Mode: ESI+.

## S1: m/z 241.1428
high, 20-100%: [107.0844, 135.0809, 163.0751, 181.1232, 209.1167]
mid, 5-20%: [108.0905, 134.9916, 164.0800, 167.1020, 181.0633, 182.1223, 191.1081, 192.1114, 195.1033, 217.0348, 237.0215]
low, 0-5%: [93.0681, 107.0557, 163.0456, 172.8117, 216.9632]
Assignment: Ion formula probably C13H21O4+. A better scan would help confirm this. Estimated probability 0.80. Eluted at 350 s.
Peak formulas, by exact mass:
107.0844 = C8H11+
135.0809 = C9H11O+
163.0751 = C10H11O2+ (loss of C3H10O2)
181.1232 = C11H17O2+ (loss of C2H4O2)
209.1167 = C12H17O3+ (loss of CH4O)

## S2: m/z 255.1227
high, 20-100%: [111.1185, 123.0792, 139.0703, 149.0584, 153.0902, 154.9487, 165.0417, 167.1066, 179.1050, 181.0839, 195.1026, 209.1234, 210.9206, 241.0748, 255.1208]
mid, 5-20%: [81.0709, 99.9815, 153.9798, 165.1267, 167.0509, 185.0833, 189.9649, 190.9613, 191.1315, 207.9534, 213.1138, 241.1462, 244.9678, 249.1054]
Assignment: Ion formula probably C13H19O5+. Eluted at 358 s.

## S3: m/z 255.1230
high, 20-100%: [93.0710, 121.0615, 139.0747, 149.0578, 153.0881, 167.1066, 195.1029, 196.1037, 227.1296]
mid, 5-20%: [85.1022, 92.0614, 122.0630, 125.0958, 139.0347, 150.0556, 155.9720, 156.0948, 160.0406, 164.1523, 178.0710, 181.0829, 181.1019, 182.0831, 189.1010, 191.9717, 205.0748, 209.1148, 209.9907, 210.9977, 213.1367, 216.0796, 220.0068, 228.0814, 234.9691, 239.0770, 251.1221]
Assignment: Ion formula probably C13H19O5+. A better scan would help confirm this. Eluted at 361 s.

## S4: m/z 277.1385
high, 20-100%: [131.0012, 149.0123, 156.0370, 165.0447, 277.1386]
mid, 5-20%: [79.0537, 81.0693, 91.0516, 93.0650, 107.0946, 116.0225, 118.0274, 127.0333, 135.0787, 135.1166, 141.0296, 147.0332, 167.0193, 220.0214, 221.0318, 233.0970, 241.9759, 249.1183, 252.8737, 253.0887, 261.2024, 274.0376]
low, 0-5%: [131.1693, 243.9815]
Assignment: No formula scored well. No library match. Eluted at 414 s.

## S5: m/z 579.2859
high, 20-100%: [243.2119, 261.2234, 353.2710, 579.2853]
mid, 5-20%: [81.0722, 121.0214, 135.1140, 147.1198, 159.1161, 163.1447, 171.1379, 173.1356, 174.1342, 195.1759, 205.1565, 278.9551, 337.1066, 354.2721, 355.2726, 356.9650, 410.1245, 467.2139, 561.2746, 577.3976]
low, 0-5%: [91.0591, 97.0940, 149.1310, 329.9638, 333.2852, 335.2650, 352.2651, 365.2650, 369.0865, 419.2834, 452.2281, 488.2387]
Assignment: Ion formula probably C27H47O11S+. A better scan would help confirm this. Eluted at 384 s.

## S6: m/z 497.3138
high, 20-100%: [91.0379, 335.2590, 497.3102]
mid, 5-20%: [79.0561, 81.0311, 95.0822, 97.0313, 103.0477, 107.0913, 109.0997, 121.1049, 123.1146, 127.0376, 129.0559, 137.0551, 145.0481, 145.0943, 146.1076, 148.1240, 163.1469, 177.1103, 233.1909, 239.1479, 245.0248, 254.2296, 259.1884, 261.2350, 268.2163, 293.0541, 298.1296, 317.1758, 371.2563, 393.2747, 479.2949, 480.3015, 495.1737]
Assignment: Ion formula probably C27H45O8+. A better scan would help confirm this. Estimated probability 0.80. Eluted at 414 s.
Peak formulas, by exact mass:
91.0379 = C3H7O3+
109.0997 = C8H13+
127.0376 = C6H7O3+
145.0481 = C6H9O4+
163.1469 = C12H19+
233.1909 = C16H25O+
239.1479 = C10H23O6+
259.1884 = C14H27O4+
335.2590 = C21H35O3+
371.2563 = C24H35O3+
479.2949 = C27H43O7+ (loss of H2O)
497.3102 = C27H45O8+ (precursor)

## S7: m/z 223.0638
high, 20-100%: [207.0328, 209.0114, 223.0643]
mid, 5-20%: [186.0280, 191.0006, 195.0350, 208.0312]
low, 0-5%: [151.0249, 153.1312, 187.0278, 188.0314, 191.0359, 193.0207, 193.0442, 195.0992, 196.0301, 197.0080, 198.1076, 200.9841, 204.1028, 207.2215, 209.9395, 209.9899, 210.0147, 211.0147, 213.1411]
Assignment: Likely siloxane background ion. A better scan would help confirm this. Estimated probability 0.93. Eluted at 397 s.

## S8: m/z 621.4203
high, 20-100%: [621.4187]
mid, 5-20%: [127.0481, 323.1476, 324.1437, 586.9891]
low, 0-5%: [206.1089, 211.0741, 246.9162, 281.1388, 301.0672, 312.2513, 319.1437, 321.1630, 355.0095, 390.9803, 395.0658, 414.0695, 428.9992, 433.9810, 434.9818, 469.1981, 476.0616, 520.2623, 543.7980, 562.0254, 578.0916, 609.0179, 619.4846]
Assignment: Ion formula probably C30H62NaO11+. This ion alone may not settle the call. Eluted at 352 s.

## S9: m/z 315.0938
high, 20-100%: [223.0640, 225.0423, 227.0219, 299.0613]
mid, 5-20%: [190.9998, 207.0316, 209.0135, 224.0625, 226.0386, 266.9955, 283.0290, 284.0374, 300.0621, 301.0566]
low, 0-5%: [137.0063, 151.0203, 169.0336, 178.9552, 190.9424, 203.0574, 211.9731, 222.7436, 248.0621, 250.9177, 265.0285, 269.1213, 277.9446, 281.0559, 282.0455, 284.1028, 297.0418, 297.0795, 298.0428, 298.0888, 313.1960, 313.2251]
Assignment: Likely siloxane background ion. Estimated probability 0.95. Eluted at 398 s.

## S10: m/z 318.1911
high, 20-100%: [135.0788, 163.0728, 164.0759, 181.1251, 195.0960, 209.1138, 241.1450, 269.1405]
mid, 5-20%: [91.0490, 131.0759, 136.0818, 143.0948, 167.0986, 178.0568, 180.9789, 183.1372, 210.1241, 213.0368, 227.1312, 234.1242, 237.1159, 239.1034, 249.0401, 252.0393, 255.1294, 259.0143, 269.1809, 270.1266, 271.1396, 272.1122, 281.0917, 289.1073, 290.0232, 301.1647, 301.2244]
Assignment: Composition C15H28NO6+; not identified further. A better scan would help confirm this. Eluted at 347 s.

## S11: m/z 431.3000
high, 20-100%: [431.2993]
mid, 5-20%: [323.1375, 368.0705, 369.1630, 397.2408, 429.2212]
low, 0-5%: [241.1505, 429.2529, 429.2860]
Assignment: Ion formula probably C21H44NaO7+. This ion alone may not settle the call. Eluted at 360 s.

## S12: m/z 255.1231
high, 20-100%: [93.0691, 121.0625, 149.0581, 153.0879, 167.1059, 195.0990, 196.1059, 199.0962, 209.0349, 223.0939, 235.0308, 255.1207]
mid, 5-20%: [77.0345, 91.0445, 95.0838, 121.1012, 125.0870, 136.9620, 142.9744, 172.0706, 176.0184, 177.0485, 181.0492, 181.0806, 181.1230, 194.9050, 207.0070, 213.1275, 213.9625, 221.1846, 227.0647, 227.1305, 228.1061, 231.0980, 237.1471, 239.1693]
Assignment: Ion formula probably C13H19O5+. Some main peaks are unassigned, so the spectrum may be mixed. Eluted at 361 s.

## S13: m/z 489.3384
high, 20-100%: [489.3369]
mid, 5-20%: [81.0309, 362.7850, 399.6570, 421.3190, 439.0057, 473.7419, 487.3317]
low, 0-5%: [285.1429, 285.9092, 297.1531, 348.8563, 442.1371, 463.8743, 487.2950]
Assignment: Ion formula probably C24H50NaO8+. This ion alone may not settle the call. Eluted at 393 s.

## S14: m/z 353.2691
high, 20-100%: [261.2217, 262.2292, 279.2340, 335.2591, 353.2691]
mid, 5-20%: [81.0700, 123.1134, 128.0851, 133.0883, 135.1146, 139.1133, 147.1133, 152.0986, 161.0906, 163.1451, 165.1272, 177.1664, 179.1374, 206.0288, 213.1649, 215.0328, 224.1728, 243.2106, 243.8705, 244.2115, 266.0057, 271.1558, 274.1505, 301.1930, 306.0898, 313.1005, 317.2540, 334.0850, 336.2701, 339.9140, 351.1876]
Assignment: Tentatively the lipid MG 18:3 (C21H36O4, [M+H]+). Estimated probability 0.58. Eluted at 413 s.
Peak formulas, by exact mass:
81.0700 = C6H9+
165.1272 = C11H17O+
243.2106 = C18H27+
261.2217 = C18H29O+ (loss of C3H8O3)
335.2591 = C21H35O3+ (loss of H2O)
353.2691 = C21H37O4+ (precursor)

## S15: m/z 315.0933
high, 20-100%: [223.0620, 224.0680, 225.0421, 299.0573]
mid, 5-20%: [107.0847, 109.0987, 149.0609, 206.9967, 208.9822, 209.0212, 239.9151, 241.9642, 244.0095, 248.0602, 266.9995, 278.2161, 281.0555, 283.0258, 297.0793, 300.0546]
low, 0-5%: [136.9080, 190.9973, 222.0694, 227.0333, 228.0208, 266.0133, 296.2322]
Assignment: Likely siloxane background ion. A better scan would help confirm this. Estimated probability 0.93. Eluted at 400 s.

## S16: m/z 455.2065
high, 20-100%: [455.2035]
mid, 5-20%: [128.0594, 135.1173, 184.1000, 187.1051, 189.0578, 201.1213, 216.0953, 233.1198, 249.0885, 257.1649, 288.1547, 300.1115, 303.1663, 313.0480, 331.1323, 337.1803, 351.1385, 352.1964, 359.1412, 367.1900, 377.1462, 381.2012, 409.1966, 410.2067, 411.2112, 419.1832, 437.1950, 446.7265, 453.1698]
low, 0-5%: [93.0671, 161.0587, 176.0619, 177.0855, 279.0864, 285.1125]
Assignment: Ion formula probably C26H31O7+. A better scan would help confirm this. Eluted at 347 s.

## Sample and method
Organism or sample type: Citrus medica
MS platform: maXis 4G
Extract: ethanol
Material: leaf
Strain: Citron
Dataset: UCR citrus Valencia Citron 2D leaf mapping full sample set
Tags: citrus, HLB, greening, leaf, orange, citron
